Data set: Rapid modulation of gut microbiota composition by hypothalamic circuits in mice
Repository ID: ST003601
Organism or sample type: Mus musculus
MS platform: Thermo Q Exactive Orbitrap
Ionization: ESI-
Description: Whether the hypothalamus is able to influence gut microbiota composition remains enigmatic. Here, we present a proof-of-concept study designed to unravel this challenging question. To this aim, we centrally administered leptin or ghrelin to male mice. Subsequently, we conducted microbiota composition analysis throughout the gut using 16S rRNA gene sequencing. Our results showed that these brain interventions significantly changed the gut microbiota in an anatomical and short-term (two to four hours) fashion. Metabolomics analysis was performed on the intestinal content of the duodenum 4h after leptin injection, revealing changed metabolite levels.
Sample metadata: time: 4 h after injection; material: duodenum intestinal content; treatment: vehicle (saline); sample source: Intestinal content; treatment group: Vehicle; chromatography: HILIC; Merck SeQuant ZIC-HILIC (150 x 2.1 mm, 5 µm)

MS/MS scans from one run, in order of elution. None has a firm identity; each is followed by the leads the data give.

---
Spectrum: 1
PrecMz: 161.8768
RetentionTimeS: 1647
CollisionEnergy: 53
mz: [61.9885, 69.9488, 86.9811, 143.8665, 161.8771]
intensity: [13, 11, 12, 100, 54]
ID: Likely inorganic or metal-containing ion. Confidence 0.65.

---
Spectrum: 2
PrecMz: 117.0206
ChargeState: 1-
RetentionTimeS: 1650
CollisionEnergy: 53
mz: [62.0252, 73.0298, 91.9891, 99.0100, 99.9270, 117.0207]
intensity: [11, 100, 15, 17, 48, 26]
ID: Losses from the precursor: H2O to 99.0100, CO2 to 73.0298. Fragments with one fitting formula: 73.0298 C3H5O2-. Formula: undetermined. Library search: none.

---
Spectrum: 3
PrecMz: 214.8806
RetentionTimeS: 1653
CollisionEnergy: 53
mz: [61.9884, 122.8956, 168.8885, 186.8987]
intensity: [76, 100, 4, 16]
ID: Likely inorganic or metal-containing ion. Confidence 0.80.

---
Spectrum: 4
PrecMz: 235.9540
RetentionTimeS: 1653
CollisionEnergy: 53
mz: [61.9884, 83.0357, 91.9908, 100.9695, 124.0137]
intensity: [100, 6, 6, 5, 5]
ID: Formula candidates: C5H3ClN3O4S- (65% of fragment height). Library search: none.

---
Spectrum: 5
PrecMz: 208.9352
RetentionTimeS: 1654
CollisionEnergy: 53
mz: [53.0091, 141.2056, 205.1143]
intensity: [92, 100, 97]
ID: Likely inorganic or metal-containing ion. This scan alone may not settle the call. Confidence 0.78.

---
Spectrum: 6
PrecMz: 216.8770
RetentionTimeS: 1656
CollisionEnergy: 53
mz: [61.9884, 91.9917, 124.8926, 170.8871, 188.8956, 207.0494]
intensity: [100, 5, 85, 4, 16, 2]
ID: Likely inorganic or metal-containing ion. Confidence 0.80.

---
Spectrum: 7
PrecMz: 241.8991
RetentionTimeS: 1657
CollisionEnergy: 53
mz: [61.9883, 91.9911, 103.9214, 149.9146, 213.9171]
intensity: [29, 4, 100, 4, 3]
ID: Likely inorganic or metal-containing ion. Confidence 0.80.

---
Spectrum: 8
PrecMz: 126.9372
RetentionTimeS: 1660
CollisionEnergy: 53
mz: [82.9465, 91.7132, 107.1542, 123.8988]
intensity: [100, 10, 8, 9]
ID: Likely inorganic or metal-containing ion. This scan alone may not settle the call. Confidence 0.77.

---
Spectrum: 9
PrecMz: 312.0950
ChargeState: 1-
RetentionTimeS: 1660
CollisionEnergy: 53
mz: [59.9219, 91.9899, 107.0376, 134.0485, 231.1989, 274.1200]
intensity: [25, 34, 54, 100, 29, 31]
ann: [null, null, "C6H5NO-•", "C7H6N2O-•", null, null]
ID: [M+HCOO]- of C10H13N5O4; best candidate, uncertain: Adenosine, Nc1ncnc2c1ncn2C1OC(CO)C(O)C1O. Confidence 0.66.
Structure candidates for C10H13N5O4 [M+HCOO]-, most likely first: Adenosine, Nc1ncnc2c1ncn2C1OC(CO)C(O)C1O, p=0.66 | other, p=0.34

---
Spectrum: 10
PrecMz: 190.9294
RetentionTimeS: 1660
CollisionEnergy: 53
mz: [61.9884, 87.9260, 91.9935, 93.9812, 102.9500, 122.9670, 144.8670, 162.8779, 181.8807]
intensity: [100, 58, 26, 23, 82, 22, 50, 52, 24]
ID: Likely inorganic or metal-containing ion. Confidence 0.80.

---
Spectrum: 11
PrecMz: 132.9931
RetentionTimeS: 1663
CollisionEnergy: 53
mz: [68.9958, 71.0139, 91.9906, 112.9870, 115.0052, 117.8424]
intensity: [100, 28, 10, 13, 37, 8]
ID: Fragments with one fitting formula: 71.0139 C3H3O2-. Formula: undetermined. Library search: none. The spectrum may be mixed.

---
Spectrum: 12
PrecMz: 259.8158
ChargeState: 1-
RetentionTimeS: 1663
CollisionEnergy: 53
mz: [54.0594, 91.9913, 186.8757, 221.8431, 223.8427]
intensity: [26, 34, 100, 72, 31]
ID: Likely inorganic or metal-containing ion. Confidence 0.80.

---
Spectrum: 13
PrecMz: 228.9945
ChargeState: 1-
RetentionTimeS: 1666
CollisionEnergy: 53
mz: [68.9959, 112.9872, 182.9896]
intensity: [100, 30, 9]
ann: ["CF3- (C3H3F3O4 lost)", null, "C3HF6O2- (CH2O2 lost)"]
ID: Ion formula probably C4H3F6O4-. Confidence 0.84.

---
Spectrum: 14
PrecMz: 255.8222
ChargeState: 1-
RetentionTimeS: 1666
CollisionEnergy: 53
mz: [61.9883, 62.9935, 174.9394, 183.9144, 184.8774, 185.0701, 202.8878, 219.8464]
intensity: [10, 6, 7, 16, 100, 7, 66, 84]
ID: Likely inorganic or metal-containing ion. Confidence 0.80.

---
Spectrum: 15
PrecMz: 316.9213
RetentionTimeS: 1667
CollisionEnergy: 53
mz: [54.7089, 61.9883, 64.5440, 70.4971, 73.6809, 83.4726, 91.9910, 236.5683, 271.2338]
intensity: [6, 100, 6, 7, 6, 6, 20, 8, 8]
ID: Ion formula probably C7H8ClO6P2S-. This scan alone may not settle the call. Much of the strong signal is not assigned to this ion.

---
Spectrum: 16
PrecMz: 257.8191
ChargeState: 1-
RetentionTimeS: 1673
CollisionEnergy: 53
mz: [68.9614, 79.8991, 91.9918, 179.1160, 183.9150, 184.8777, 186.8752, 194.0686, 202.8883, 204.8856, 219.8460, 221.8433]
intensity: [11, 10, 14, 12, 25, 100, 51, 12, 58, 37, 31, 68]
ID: Likely inorganic or metal-containing ion. Confidence 0.80.

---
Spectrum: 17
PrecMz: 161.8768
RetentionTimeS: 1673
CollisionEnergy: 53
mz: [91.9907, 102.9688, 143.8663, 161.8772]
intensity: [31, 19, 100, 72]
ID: Likely inorganic or metal-containing ion. This scan alone may not settle the call. Confidence 0.78.

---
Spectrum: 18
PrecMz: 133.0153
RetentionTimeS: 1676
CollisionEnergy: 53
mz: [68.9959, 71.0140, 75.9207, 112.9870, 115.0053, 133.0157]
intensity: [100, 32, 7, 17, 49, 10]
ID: Ion formula probably C5HN4O-. This scan alone may not settle the call. The spectrum may be mixed.

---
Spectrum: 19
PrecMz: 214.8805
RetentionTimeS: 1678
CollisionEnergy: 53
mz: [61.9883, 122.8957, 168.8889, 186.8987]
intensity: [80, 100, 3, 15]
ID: Likely inorganic or metal-containing ion. Confidence 0.80.

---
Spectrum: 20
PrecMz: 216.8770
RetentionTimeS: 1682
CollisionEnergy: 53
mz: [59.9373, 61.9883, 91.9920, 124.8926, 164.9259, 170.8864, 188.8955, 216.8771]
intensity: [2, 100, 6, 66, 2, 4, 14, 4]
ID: Likely inorganic or metal-containing ion. Confidence 0.80.

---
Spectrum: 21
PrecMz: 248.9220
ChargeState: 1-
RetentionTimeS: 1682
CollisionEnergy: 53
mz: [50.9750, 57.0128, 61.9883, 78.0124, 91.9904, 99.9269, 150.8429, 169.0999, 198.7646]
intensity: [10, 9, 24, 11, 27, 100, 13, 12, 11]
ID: Likely inorganic or metal-containing ion. This scan alone may not settle the call. Confidence 0.78.

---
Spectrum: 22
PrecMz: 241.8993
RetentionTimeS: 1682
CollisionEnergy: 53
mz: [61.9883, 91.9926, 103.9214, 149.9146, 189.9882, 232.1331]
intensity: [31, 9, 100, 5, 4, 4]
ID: Likely inorganic or metal-containing ion. This scan alone may not settle the call. Confidence 0.78.

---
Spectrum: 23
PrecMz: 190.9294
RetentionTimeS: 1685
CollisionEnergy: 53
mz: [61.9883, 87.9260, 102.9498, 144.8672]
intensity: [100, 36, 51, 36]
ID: Likely inorganic or metal-containing ion. Confidence 0.80.

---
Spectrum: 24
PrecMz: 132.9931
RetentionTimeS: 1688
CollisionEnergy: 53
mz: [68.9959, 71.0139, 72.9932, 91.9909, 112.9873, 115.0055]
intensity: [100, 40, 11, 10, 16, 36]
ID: Fragments with one fitting formula: 71.0139 C3H3O2-. Formula: undetermined. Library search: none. The spectrum may be mixed.

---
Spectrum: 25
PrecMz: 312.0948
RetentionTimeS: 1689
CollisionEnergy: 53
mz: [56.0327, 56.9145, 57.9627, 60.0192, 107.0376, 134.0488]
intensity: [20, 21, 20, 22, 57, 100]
ann: [null, null, null, null, "C6H5NO-•", "C7H6N2O-•"]
ID: Ion formula probably C11H14N5O6-. Confidence 0.66.
Structure candidates for C10H13N5O4 [M+HCOO]-, most likely first: Adenosine, Nc1ncnc2c1ncn2C1OC(CO)C(O)C1O, p=0.30 | other, p=0.70
